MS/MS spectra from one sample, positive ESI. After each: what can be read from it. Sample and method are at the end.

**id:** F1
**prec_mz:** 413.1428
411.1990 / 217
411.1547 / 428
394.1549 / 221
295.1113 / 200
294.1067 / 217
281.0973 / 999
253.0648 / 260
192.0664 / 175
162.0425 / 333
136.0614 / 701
[M+H]+ of C15H20N6O8; probably N6-Threonylcarbamoyladenosine, CC(O)C(NC(=O)Nc1ncnc2c1ncn2C1OC(CO)C(O)C1O)C(=O)O or a near isomer. Elutes at 3.5 min.

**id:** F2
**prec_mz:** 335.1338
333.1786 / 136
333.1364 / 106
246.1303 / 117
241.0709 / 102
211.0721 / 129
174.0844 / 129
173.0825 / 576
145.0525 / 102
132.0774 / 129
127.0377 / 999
Formula: undetermined. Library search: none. Elutes at 3.5 min.

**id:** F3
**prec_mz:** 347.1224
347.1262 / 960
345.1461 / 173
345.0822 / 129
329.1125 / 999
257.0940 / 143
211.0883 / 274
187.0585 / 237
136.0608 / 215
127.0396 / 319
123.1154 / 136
C17H19N2O6+; most likely C17H18N2O6 as [M+H]+. No structure assigned. A better scan would help confirm this. Elutes at 3.5 min.
Annotated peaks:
127.0396: C6H7O3+
136.0608: C4H10NO4+
211.0883: C13H11N2O+
257.0940: C14H13N2O3+ (C3H6O3 lost)
329.1125: C17H17N2O5+ (H2O lost)
347.1262: C17H19N2O6+ precursor
Possible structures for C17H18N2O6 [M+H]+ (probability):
Nifedipine, COC(=O)C1=C(C)NC(C)=C(C(=O)OC)C1c1ccccc1[N+](=O)[O-], p=18%
not listed, p=82%

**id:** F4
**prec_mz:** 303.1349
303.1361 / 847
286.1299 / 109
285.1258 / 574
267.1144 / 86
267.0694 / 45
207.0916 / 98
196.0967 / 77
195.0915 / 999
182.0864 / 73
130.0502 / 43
[M+H]+ of C16H18N2O4; best candidate, uncertain: Aspergillspin B, OCC(O)C(O)CC(O)c1nccc2c1[nH]c1ccccc12. Class: Harmala alkaloids. Elutes at 3.6 min.
Annotated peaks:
130.0502: C5H8NO3+
195.0915: C13H11N2+
207.0916: C14H11N2+ (C2H8O4 lost)
267.1144: C16H15N2O2+ (2 H2O lost)
285.1258: C16H17N2O3+ (H2O lost)
303.1361: C16H19N2O4+ precursor
Possible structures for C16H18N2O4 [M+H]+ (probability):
Aspergillspin B, OCC(O)C(O)CC(O)c1nccc2c1[nH]c1ccccc12, p=58%
not listed, p=42%

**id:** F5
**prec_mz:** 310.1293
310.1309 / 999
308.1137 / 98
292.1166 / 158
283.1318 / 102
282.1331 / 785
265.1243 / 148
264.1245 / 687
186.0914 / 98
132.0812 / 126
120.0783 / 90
Ion formula probably C15H20NO6+. Elutes at 3.5 min.
Annotated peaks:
132.0812: C9H10N+
186.0914: C12H12NO+
264.1245: C14H18NO4+ (CH2O2 lost)
282.1331: C14H20NO5+ (CO lost)
310.1309: C15H20NO6+ precursor

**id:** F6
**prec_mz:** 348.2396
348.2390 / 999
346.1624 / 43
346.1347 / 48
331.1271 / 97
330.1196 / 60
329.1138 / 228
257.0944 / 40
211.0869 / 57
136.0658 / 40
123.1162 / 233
Formula: undetermined. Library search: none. Elutes at 3.6 min.

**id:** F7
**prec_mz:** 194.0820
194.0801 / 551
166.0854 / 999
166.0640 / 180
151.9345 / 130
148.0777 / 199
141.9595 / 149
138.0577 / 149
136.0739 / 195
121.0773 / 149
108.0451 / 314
Low-mass fragments fit 108.0451 C6H6NO+. Formula: undetermined. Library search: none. Elutes at 3.6 min.

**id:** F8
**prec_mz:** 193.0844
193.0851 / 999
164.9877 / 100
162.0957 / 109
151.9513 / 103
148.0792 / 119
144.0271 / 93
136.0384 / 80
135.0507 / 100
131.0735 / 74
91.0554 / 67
Ion formula probably C9H14NaO3+. This ion alone may not settle the call. Elutes at 3.4 min.

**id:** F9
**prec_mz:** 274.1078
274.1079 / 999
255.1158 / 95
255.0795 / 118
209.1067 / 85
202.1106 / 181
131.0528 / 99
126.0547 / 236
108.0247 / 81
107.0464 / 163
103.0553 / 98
Ion formula probably C15H16NO4+. Elutes at 3.7 min.

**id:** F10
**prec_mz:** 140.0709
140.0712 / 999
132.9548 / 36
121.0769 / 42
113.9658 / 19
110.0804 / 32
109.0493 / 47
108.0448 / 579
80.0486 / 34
C7H10NO2+; most likely C7H9NO2 as [M+H]+. No structure assigned. A better scan would help confirm this. Elutes at 3.6 min.
Annotated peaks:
108.0448: C6H6NO+ (CH4O lost)
140.0712: C7H10NO2+ precursor

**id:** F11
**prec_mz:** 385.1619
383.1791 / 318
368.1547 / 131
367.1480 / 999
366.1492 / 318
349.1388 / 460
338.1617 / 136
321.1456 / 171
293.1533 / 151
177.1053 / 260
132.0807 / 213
Ion formula probably C20H26NaO6+. Elutes at 3.5 min.

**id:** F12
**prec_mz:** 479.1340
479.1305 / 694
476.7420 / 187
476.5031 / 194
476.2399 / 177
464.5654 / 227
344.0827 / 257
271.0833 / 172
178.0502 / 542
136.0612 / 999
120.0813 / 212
Low-mass fragments fit 120.0813 C8H10N+. Possible markers: 120.0813 (phenylalanine immonium). Formula: undetermined. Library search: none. Elutes at 3.4 min.

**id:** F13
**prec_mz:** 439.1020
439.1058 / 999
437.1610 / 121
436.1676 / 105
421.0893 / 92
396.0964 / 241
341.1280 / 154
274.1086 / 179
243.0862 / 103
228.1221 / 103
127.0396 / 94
Losses from the precursor: HNCO to 396.0964. Low-mass fragments fit 127.0396 C6H7O3+. Formula: undetermined. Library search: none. Elutes at 3.6 min.

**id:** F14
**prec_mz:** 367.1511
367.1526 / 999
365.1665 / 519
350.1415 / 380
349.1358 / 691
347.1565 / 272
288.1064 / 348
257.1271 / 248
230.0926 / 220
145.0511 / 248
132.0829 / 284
Formula: undetermined. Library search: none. Elutes at 3.5 min.

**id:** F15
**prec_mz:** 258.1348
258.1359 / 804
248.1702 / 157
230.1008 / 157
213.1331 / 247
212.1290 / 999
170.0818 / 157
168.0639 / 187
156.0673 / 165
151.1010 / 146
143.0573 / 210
Ion formula probably C12H20NO5+. Elutes at 3.7 min.

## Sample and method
Organism: Mus musculus
Acquired on: maXis
Treatment: poly I:C, no Streptococcus
Material: liver
Study: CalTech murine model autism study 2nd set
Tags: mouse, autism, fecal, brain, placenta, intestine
